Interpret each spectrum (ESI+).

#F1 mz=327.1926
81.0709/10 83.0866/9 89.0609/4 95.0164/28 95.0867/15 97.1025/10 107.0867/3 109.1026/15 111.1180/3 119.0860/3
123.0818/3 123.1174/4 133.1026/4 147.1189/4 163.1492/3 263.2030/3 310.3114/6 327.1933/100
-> Composition C19H28NaO3+; not identified further. Another ion of the same compound would help confirm this. It comes off at 319 s.

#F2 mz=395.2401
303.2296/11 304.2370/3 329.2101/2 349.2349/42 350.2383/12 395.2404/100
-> Best ion formula, uncertain: C20H36NaO6+. It comes off at 323 s.
Peak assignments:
303.2296 = C18H32NaO2+ (loss of C2H4O4)
349.2349 = C19H34NaO4+ (loss of CH2O2)
395.2404 = C20H36NaO6+ precursor

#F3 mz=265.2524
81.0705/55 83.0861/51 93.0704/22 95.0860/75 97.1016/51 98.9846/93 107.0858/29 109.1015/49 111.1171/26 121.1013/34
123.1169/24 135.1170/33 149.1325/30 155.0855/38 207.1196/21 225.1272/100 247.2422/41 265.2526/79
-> Composition C18H33O+; not identified further. It comes off at 325 s.
Peak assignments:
81.0705 = C6H9+
83.0861 = C6H11+
93.0704 = C7H9+
95.0860 = C7H11+
97.1016 = C7H13+
107.0858 = C8H11+
109.1015 = C8H13+
111.1171 = C8H15+
121.1013 = C9H13+
123.1169 = C9H15+
135.1170 = C10H15+
149.1325 = C11H17+
247.2422 = C18H31+ (loss of H2O)
265.2526 = C18H33O+ precursor

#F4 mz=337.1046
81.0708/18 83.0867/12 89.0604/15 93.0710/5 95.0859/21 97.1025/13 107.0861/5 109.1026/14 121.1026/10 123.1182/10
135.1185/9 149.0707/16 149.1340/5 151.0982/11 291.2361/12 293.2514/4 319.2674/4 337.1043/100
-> Best ion formula, uncertain: C18H18NaO5+. It comes off at 331 s.

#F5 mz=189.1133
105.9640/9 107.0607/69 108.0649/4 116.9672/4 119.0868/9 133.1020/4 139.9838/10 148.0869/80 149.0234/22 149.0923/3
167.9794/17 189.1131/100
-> Composition C10H13N4+; not identified further. This scan alone may not settle the call. It comes off at 302 s.
Peak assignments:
107.0607 = C6H7N2+ (loss of C4H6N2)
148.0869 = C8H10N3+ (loss of C2H3N)
189.1131 = C10H13N4+ precursor

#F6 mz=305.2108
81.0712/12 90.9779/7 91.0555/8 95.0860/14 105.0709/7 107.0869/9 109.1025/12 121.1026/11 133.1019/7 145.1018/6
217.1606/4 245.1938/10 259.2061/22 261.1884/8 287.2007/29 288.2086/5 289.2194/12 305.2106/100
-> Composition C19H29O3+; not identified further. It comes off at 315 s.

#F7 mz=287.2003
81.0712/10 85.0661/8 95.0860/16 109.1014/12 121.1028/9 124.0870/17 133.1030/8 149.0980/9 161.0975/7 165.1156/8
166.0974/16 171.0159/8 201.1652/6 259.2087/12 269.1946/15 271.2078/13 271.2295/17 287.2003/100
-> Composition C19H27O2+; not identified further. May be an in-source fragment. It comes off at 316 s.

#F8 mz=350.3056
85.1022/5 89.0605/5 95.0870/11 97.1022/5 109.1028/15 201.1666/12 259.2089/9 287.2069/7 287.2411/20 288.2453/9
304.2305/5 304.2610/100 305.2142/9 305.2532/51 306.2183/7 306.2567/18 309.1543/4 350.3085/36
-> Ion C22H40NO2+, likely [M+NH4]+ of C22H36O2; structure open. It comes off at 331 s.

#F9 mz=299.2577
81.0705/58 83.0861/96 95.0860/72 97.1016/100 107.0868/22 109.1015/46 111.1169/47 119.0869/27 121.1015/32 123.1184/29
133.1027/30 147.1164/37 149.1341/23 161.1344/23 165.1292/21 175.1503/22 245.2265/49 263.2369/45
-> Ion C18H35O3+, likely [M+H]+ of C18H34O3; structure open. It comes off at 307 s.
Peak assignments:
81.0705 = C6H9+
83.0861 = C6H11+
95.0860 = C7H11+
97.1016 = C7H13+
107.0868 = C8H11+
109.1015 = C8H13+
111.1169 = C8H15+
121.1015 = C9H13+
147.1164 = C11H15+
245.2265 = C18H29+ (loss of 3 H2O)
263.2369 = C18H31O+ (loss of 2 H2O)
Candidates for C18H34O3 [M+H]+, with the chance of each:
FA 18:1+1O, CCCCCCCCC1OC1CCCCCCCC(=O)O (0.31)
10-Oxooctadecanoic acid, CCCCCCCCC(=O)CCCCCCCCC(=O)O (0.05)
12-Oxooctadecanoic acid, CCCCCCC(=O)CCCCCCCCCCC(=O)O (0.04)
none of these (0.60)

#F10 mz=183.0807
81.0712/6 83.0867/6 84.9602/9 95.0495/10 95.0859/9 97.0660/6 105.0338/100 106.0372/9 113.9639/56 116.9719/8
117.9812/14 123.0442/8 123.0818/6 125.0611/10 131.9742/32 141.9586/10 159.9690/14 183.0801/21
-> Best structure, with high confidence: Benzophenone, O=C(c1ccccc1)c1ccccc1 (C13H10O, [M+H]+). It comes off at 305 s.

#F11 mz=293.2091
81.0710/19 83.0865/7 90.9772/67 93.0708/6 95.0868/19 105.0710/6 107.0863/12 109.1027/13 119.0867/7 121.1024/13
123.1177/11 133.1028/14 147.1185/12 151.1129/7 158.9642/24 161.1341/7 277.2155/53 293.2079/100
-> Low-mass fragments fit 123.1177 C9H15+, 93.0708 C7H9+, 83.0865 C6H11+. It comes off at 313 s.

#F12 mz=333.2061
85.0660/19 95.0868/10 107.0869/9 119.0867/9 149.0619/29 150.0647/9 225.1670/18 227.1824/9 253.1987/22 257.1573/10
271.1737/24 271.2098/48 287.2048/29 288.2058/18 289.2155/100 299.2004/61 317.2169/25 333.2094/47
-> Composition C20H29O4+; not identified further. This scan alone may not settle the call. It comes off at 310 s.

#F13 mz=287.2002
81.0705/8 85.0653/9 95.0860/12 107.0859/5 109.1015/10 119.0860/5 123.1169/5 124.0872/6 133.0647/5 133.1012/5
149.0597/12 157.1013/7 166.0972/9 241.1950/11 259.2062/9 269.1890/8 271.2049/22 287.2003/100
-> Best ion formula, uncertain: C19H27O2+. Another ion of the same compound would help confirm this. It comes off at 323 s.
Peak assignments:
81.0705 = C6H9+
85.0653 = C5H9O+
95.0860 = C7H11+
107.0859 = C8H11+
109.1015 = C8H13+
119.0860 = C9H11+
123.1169 = C9H15+
133.0647 = C9H9O+
133.1012 = C10H13+
149.0597 = C9H9O2+
157.1013 = C12H13+
241.1950 = C18H25+ (loss of CH2O2)
259.2062 = C18H27O+ (loss of CO)
287.2003 = C19H27O2+ precursor

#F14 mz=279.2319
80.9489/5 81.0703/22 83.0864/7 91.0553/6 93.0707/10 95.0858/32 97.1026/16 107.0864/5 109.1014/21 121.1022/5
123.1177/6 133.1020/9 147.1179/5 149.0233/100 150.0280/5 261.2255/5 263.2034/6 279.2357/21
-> Composition C18H31O2+; not identified further. It comes off at 304 s.

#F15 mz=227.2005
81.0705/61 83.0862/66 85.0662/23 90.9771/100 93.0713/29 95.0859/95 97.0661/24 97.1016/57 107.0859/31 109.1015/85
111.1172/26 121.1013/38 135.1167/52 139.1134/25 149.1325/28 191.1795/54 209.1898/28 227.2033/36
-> Ion C14H27O2+, likely [M+H]+ of C14H26O2; structure open. It comes off at 315 s.
Peak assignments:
81.0705 = C6H9+
83.0862 = C6H11+
95.0859 = C7H11+
97.1016 = C7H13+
107.0859 = C8H11+
109.1015 = C8H13+
111.1172 = C8H15+
121.1013 = C9H13+
149.1325 = C11H17+ (loss of C3H10O2)
191.1795 = C14H23+ (loss of 2 H2O)
209.1898 = C14H25O+ (loss of H2O)
227.2033 = C14H27O2+ precursor

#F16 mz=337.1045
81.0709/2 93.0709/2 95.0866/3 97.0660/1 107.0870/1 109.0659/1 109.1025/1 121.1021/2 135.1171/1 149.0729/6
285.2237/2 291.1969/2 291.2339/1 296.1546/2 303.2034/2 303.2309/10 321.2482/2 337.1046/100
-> Best ion formula, uncertain: C18H18NaO5+. This scan alone may not settle the call. It comes off at 319 s.

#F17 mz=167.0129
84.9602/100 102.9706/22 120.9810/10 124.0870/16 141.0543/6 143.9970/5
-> Reads as calcium adduct ion (CaC5H7N2O2+). It comes off at 306 s.

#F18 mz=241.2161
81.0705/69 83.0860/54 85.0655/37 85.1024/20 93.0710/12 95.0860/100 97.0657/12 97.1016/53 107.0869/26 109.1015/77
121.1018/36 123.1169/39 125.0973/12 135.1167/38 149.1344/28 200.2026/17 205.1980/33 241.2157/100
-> Ion C15H29O2+, likely [M+H]+ of C15H28O2; structure open. It comes off at 321 s.
Peak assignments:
81.0705 = C6H9+
83.0860 = C6H11+
85.0655 = C5H9O+
85.1024 = C6H13+
93.0710 = C7H9+
95.0860 = C7H11+
97.0657 = C6H9O+
97.1016 = C7H13+
109.1015 = C8H13+
121.1018 = C9H13+
123.1169 = C9H15+
125.0973 = C8H13O+
241.2157 = C15H29O2+ precursor

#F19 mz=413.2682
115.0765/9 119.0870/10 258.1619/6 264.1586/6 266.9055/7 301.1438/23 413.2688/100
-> Best ion formula, uncertain: C26H37O4+. This scan alone may not settle the call. It comes off at 312 s.
Peak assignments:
115.0765 = C6H11O2+
258.1619 = C17H22O2+•
301.1438 = C18H21O4+
413.2688 = C26H37O4+ precursor

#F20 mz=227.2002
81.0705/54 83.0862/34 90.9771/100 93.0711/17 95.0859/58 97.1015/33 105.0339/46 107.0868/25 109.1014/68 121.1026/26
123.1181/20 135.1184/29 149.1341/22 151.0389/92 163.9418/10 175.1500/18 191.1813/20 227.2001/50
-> Ion C14H27O2+, likely [M+H]+ of C14H26O2; structure open. It comes off at 304 s.

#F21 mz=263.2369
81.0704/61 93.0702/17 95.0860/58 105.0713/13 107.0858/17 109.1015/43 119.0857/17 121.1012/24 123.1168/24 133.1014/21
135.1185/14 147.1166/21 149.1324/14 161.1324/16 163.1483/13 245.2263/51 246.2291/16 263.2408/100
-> Tentative formulas, best first: C18H31O+ (77% of fragment height). Assuming C18H31O+: peaks explained: 245.2263 C18H29+, 163.1483 C12H19+, 161.1324 C12H17+, 149.1324 C11H17+, 147.1166 C11H15+, 133.1014 C10H13+, 123.1168 C9H15+, 121.1012 C9H13+, 119.0857 C9H11+, 109.1015 C8H13+, 107.0858 C8H11+, 95.0860 C7H11+, 93.0702 C7H9+, 81.0704 C6H9+. Precursor loses H2O to 245.2263. It comes off at 320 s.

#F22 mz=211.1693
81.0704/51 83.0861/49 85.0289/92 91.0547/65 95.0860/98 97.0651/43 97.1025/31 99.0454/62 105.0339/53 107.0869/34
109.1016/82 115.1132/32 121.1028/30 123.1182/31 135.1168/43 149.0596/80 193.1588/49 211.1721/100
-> Precursor loses H2O to 193.1588. Low-mass fragments fit 135.1168 C10H15+, 109.1016 C8H13+, 97.0651 C6H9O+, 95.0860 C7H11+, 85.0289 C4H5O2+, 83.0861 C6H11+, 81.0704 C6H9+. It comes off at 307 s.

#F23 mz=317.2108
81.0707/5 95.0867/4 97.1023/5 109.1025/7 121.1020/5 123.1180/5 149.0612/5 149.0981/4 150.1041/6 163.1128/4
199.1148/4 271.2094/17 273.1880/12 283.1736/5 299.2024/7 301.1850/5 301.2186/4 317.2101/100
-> Low-mass fragments fit 163.1128 C11H15O+, 121.1020 C9H13+, 81.0707 C6H9+. It comes off at 306 s.

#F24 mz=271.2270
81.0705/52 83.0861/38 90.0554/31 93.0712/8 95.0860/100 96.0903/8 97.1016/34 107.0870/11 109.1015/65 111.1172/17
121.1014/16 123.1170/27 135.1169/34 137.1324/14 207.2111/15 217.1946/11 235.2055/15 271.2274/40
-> Ion C16H31O3+, likely [M+H]+ of C16H30O3; structure open. It comes off at 313 s.
Peak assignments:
81.0705 = C6H9+
83.0861 = C6H11+
95.0860 = C7H11+
97.1016 = C7H13+
109.1015 = C8H13+
111.1172 = C8H15+
121.1014 = C9H13+
123.1170 = C9H15+
135.1169 = C10H15+
137.1324 = C10H17+
207.2111 = C15H27+ (loss of CH2O2 + H2O)
235.2055 = C16H27O+ (loss of 2 H2O)
271.2274 = C16H31O3+ precursor

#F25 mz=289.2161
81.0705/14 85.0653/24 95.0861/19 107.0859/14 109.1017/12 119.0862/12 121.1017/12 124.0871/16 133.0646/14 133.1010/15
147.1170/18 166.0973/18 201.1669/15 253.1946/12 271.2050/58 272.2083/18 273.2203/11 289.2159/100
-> Composition C19H29O2+; not identified further. It comes off at 322 s.

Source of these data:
Species: Homo sapiens
Mass spectrometer: Q Exactive
Preparation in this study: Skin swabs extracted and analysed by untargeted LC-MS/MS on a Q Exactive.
Material: skin swab
Study: MS Person Group 2
Accession: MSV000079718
